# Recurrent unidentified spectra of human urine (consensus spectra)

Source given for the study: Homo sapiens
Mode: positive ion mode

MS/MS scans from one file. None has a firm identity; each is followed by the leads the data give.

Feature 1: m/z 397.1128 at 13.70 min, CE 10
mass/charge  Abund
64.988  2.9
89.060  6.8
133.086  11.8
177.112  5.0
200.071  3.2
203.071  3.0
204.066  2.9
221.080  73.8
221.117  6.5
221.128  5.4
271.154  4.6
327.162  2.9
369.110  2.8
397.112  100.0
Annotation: Likely formula C16H22O10 ([M+Na]+, ion C16H22NaO10+).

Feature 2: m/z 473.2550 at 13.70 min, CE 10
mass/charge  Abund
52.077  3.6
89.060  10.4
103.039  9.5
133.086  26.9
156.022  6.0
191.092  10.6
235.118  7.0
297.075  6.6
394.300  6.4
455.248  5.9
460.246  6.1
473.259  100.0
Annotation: Tentative formulas, best first: C27H37O7+ 0.68. Under C27H37O7+: fragments: 235.118 C10H19O6+, 191.092 C8H15O5+, 103.039 C4H7O3+. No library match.

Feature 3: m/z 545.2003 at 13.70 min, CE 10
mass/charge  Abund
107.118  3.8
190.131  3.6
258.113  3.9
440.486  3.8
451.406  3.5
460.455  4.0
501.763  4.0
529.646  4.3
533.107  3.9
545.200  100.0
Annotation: The ion is C26H34NaO11+. This scan alone may not settle the call.

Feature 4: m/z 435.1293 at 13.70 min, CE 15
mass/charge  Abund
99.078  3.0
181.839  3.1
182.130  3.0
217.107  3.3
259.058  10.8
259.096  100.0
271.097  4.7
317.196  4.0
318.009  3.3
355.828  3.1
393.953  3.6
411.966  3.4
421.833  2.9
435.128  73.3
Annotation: Losses from the precursor: C6H8O6 to 259.096. No formula scored well. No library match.

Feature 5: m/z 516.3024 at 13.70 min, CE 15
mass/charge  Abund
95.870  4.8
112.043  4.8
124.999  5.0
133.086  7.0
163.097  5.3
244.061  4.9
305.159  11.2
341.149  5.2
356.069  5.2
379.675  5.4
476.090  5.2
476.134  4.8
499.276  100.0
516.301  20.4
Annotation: Tentatively OCCOCCOCCOCCOC1COC2C(OCCOCCOCCOCCO)COC12 (C22H42O12, [M+NH4]+). This scan alone may not settle the call. Estimated probability 0.53.
Peaks:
516.301 precursor
499.276 C22H43O12+ loss of NH3
244.061 C13H10NO4+
163.097 C7H15O4+
133.086 C6H13O3+
Possible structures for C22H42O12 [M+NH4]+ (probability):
OCCOCCOCCOCCOC1COC2C(OCCOCCOCCOCCO)COC12: 0.53
O=C(CCCCC(=O)OCCOCCOCCOCCO)OCCOCCOCCOCCO: 0.06
other: 0.41

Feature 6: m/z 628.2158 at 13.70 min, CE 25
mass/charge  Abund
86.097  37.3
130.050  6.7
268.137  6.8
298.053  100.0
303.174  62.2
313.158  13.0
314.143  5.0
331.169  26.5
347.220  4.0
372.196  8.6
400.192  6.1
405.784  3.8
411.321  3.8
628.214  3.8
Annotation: Small ions: 130.050 C5H8NO3+, 86.097 C5H12N+. Commonly read as 86.097 (leucine or isoleucine immonium), though other structures fit. No formula scored well. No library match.

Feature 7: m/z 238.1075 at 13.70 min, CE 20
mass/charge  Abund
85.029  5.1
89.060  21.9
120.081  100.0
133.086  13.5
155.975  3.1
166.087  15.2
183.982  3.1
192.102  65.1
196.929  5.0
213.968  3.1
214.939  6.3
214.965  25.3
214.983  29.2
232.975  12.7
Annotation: [M+H]+ of C12H15NO4; a weak lead is N-lactoyl-phenylalanine, CC(O)C(=O)NC(Cc1ccccc1)C(=O)O or something close to it. Likely class: Carboxylic acids and derivatives. Estimated probability 0.57.
Peaks:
192.102 C11H14NO2+ loss of CH2O2
166.087 C9H12NO2+ loss of C3H4O2
133.086 C6H13O3+
120.081 C8H10N+
89.060 C4H9O2+
85.029 C4H5O2+
Possible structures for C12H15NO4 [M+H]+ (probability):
N-lactoyl-phenylalanine, CC(O)C(=O)NC(Cc1ccccc1)C(=O)O: 0.21
other: 0.79

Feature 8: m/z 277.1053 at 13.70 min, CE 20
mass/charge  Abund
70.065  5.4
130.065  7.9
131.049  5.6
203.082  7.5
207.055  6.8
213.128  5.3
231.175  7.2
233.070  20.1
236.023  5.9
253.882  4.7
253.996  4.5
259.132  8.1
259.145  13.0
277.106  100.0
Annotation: Small ions: 130.065 C9H8N+, 70.065 C4H8N+. Commonly read as 130.065 (indole methylene), 70.065 (proline immonium), though other structures fit. No formula scored well. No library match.

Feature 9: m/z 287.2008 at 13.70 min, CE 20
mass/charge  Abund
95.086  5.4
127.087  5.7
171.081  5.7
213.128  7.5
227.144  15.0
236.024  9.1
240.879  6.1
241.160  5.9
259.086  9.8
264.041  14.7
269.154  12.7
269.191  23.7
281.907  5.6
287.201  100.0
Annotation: Losses from the precursor: H2O to 269.191, C2H6O to 241.160. Small ions: 95.086 C7H11+. No formula scored well. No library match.

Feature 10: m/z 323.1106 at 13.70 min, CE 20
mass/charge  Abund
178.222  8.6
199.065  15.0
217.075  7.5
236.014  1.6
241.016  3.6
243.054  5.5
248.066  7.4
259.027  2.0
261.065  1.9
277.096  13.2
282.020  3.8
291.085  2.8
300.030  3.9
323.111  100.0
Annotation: Losses from the precursor: CH4O to 291.085. No formula scored well. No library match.

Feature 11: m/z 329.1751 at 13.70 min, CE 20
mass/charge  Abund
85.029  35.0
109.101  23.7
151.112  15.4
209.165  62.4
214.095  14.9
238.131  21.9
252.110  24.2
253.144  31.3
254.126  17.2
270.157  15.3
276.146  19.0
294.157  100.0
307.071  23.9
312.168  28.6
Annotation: Best ion formula, uncertain: C20H25O4+. Some main peaks are unassigned, so the spectrum may be mixed.

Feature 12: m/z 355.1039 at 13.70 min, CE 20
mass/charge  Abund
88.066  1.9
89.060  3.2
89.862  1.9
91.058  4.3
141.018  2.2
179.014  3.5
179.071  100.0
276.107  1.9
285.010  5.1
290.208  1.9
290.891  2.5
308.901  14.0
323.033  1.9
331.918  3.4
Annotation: Best ion formula, uncertain: C16H19O9+. This scan alone may not settle the call. Estimated probability 0.75.
Peaks:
179.071 C10H11O3+

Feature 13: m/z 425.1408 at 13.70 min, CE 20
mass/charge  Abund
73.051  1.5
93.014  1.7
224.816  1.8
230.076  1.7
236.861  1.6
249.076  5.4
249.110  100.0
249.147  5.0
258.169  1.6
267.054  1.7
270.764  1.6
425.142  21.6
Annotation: Best ion formula, uncertain: C18H26NaO10+. Estimated probability 0.86.
Peaks:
425.142 precursor
249.147 C13H22NaO3+
249.110 C12H18NaO4+
249.076 C13H13O5+

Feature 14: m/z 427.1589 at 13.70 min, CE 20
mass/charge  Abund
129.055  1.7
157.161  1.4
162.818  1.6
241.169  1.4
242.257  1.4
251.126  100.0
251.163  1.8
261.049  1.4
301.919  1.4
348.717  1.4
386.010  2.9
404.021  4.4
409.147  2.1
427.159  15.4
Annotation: Best ion formula, uncertain: C18H28NaO10+. This scan alone may not settle the call. Estimated probability 0.82.
Peaks:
427.159 precursor
251.126 C12H20NaO4+

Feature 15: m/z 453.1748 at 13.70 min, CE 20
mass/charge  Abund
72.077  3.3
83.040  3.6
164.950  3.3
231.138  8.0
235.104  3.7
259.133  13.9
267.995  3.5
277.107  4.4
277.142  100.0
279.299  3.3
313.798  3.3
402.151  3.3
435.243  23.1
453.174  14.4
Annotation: Losses from the precursor: C6H8O6 to 277.142. Tentative formulas, best first: C16H30N4O9P+ 0.10. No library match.

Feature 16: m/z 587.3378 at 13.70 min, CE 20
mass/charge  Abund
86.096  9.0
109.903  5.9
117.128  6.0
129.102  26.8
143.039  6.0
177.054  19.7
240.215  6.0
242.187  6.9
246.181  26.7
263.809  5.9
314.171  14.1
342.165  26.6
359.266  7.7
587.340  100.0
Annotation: Small ions: 129.102 C6H13N2O+, 117.128 C7H17O+, 86.096 C5H12N+. Commonly read as 86.096 (leucine or isoleucine immonium), though other structures fit. No formula scored well. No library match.

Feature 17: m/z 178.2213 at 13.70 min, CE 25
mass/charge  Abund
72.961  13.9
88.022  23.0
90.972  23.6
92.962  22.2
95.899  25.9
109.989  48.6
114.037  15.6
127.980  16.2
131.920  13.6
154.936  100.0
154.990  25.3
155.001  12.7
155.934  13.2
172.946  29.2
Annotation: No formula scored well. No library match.

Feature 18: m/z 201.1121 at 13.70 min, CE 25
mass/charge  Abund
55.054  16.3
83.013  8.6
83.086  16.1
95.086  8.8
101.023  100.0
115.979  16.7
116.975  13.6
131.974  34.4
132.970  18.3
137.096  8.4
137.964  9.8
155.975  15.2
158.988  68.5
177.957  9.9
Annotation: Best ion formula, uncertain: C10H17O4+. Some main peaks are unassigned, so the spectrum may be mixed.

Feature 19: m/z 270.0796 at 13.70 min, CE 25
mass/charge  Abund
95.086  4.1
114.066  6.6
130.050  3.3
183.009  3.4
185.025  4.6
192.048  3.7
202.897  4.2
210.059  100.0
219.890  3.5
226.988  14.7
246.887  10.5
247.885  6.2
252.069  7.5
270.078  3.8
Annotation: Best ion formula, uncertain: C12H16NO4S+. Another ion of the same compound would help confirm this. Estimated probability 0.88.
Peaks:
270.078 precursor
252.069 C12H14NO3S+ loss of H2O
210.059 C10H12NO2S+ loss of C2H4O2
95.086 C7H11+

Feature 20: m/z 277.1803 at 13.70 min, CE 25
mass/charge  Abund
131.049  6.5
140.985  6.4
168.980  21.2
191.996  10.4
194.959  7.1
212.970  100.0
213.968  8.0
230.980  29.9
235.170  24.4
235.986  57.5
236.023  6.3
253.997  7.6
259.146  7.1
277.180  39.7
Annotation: Best ion formula, uncertain: C17H25O3+. The call may need more than this one scan. Some main peaks are unassigned, so the spectrum may be mixed.

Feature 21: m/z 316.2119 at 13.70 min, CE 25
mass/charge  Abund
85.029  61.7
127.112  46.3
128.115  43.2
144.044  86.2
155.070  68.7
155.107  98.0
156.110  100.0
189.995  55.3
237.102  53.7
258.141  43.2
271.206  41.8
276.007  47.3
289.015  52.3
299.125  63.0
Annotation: Best ion formula, uncertain: C16H30NO5+. Some main peaks are unassigned, so the spectrum may be mixed.

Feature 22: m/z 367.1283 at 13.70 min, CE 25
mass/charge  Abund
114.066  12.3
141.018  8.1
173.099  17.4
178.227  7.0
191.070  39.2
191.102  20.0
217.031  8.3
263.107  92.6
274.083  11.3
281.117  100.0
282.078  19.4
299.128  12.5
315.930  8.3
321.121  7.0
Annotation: Small ions: 114.066 C4H8N3O+. Tentative formulas, best first: C12H23N4O7S+ 0.35; C20H19N2O5+ 0.12. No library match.

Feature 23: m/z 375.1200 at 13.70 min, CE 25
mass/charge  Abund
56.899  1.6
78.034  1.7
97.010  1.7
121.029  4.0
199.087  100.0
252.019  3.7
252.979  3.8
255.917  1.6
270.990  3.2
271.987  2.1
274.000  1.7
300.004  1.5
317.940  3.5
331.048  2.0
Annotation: Losses from the precursor: C6H8O6 to 199.087. Tentative formulas, best first: C19H23N2O2S2+ 0.20. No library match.

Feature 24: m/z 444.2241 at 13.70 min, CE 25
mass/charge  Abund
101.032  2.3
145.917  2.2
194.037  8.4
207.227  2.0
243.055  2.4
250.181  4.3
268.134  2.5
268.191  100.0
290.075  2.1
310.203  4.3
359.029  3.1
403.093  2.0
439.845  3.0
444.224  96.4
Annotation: Best ion formula, uncertain: C21H34NO9+. This scan alone may not settle the call. Estimated probability 0.63.
Peaks:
444.224 precursor
268.191 C15H26NO3+
250.181 C15H24NO2+

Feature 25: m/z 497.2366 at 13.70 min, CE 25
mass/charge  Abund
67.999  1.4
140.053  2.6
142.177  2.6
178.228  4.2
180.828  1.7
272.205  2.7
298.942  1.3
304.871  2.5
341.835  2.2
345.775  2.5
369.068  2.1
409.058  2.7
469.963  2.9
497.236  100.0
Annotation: Best ion formula, uncertain: C20H42KO11+. Another ion of the same compound would help confirm this.

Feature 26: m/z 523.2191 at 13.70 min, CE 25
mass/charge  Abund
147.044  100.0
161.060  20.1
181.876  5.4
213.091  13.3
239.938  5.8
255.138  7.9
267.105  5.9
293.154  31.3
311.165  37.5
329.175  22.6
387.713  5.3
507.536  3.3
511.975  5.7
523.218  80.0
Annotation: Best ion formula, uncertain: C26H35O11+. Estimated probability 0.54.
Peaks:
523.218 precursor
329.175 C20H25O4+
311.165 C20H23O3+
293.154 C20H21O2+
255.138 C17H19O2+
213.091 C14H13O2+
161.060 C10H9O2+
147.044 C9H7O2+

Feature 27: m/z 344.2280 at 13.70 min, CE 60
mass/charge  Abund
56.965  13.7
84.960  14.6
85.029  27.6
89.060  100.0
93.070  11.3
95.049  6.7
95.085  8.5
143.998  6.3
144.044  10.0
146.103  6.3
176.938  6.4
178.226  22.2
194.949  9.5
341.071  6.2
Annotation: Tentatively heptaethylene glycol, OCCOCCOCCOCCOCCOCCOCCO (C14H30O8, [M+NH4]+). Estimated probability 0.54.
Peaks:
95.085 C7H11+
95.049 C6H7O+
93.070 C7H9+
89.060 C4H9O2+
85.029 C4H5O2+
Possible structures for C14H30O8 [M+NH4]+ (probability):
heptaethylene glycol, OCCOCCOCCOCCOCCOCCOCCO: 0.54
other: 0.46

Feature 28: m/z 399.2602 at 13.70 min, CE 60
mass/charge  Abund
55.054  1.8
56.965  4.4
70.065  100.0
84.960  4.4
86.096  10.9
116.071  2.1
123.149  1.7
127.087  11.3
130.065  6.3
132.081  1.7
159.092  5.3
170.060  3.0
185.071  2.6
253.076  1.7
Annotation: Likely formula C19H34N4O5 ([M+H]+, ion C19H35N4O5+). This scan alone may not settle the call. Estimated probability 0.93.
Peaks:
159.092 C10H11N2+
130.065 C9H8N+
127.087 C6H11N2O+
86.096 C5H12N+
70.065 C4H8N+

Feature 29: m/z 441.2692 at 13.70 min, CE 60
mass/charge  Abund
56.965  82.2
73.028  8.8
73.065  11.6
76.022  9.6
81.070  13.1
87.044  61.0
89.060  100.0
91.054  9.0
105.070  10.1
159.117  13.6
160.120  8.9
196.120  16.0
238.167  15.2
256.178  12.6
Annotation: Best ion formula, uncertain: C20H41O10+. Another ion of the same compound would help confirm this. Estimated probability 0.64.
Peaks:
159.117 C12H15+
105.070 C8H9+
91.054 C7H7+
89.060 C4H9O2+
87.044 C4H7O2+
81.070 C6H9+
73.065 C4H9O+
73.028 C3H5O2+
